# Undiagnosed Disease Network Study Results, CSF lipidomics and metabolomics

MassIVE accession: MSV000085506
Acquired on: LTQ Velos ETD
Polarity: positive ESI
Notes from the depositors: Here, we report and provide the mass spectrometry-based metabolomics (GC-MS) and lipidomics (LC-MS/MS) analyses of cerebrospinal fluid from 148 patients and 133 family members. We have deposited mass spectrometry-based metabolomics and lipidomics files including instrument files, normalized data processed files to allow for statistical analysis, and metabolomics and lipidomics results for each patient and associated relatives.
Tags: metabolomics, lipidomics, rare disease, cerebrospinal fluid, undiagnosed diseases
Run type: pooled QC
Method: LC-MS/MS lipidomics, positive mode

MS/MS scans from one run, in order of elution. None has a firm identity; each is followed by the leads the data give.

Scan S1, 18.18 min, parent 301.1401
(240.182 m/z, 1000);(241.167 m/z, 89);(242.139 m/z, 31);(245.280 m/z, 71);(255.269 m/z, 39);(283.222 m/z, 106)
The ion is C16H22NaO4+. Another ion of the same compound would help confirm this.

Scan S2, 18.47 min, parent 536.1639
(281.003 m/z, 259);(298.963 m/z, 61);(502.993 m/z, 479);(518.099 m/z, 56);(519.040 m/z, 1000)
Reads as siloxane background ion. This scan alone may not settle the call.

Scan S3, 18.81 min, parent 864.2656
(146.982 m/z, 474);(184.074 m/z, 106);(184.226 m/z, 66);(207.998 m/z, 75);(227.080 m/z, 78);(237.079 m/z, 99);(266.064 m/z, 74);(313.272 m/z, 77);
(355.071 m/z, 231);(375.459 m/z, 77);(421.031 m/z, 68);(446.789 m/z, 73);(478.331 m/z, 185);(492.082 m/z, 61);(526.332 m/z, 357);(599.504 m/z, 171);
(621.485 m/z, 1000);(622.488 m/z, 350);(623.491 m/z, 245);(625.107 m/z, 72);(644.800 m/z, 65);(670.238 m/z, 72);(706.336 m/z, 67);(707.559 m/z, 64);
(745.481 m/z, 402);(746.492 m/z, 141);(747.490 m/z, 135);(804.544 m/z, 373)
Reads as siloxane background ion. This scan alone may not settle the call.

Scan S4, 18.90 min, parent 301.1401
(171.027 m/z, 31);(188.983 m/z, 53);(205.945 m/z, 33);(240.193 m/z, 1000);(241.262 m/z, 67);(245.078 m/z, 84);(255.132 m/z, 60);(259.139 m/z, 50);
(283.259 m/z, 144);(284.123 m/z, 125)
The ion is C16H22NaO4+. Another ion of the same compound would help confirm this.

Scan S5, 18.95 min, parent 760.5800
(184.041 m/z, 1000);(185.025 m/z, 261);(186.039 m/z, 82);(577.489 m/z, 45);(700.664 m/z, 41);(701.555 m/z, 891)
Ion formula probably C42H83NO8P+. This scan alone may not settle the call.

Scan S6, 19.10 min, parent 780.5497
(146.982 m/z, 908) [C2H5NaO4P+];(184.073 m/z, 66);(262.253 m/z, 33);(465.237 m/z, 56) [C23H39NaO6P+];(575.503 m/z, 490) [C37H67O4+];(597.485 m/z, 1000);(721.477 m/z, 293) [C39H71NaO8P+ (C3H9N lost)];(780.552 m/z, 105) [C42H80NNaO8P+ precursor]
Likely formula C42H80NO8P ([M+Na]+, ion C42H80NNaO8P+). Likely class: Glycerophospholipids.

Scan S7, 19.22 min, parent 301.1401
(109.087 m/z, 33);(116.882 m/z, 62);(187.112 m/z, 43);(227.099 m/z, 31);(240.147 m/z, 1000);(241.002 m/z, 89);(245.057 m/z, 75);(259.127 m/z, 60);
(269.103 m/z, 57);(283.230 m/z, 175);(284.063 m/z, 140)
The ion is C16H22NaO4+. Another ion of the same compound would help confirm this.

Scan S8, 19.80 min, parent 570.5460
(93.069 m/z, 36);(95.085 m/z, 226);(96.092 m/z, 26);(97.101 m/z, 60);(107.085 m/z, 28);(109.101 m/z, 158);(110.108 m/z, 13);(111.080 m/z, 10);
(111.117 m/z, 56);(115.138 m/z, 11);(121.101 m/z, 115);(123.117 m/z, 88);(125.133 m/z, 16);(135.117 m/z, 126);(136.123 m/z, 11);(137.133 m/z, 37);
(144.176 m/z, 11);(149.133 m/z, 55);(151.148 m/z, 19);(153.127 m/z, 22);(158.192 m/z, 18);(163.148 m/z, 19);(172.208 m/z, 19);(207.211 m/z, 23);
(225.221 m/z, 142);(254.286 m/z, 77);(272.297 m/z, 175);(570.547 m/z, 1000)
Fragments with one fitting formula: 163.148 C12H19+, 153.127 C10H17O+, 151.148 C11H19+, 149.133 C11H17+, 137.133 C10H17+, 135.117 C10H15+, 125.133 C9H17+, 123.117 C9H15+, 121.101 C9H13+, 111.117 C8H15+, 109.101 C8H13+, 107.085 C8H11+, 97.101 C7H13+, 95.085 C7H11+, 93.069 C7H9+. No confident formula. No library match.
